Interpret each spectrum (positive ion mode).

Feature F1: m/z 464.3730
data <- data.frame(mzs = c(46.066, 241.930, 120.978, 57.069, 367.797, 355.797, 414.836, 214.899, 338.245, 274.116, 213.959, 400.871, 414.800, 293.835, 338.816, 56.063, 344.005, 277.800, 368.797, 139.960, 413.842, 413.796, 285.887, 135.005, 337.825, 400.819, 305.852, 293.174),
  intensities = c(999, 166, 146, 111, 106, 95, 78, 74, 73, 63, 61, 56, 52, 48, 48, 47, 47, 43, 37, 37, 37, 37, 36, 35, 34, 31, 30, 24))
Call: Ion formula probably C28H50NO4+. Estimated probability 0.86.
Fragment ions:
46.066 C2H8N+
57.069 C4H9+

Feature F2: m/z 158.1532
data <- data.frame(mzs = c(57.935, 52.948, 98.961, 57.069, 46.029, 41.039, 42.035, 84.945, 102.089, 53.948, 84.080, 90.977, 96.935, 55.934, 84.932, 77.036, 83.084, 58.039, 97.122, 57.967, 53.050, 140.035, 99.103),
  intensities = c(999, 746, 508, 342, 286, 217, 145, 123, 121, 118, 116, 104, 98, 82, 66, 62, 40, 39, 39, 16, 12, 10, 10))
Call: Fragments with one fitting formula: 84.080 C5H10N+, 57.069 C4H9+.

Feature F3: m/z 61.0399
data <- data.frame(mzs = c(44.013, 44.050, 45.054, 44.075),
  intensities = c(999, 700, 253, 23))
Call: Ion formula probably CH5N2O+. Estimated probability 0.55.
Fragment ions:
44.013 CH2NO+ loss of NH3
Chance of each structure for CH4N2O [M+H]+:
Urea, NC(N)=O (0.45)
something else (0.55)

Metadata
Sample origin: Homo sapiens
Acquired on: 6545 Q-TOF LC/MS
Study: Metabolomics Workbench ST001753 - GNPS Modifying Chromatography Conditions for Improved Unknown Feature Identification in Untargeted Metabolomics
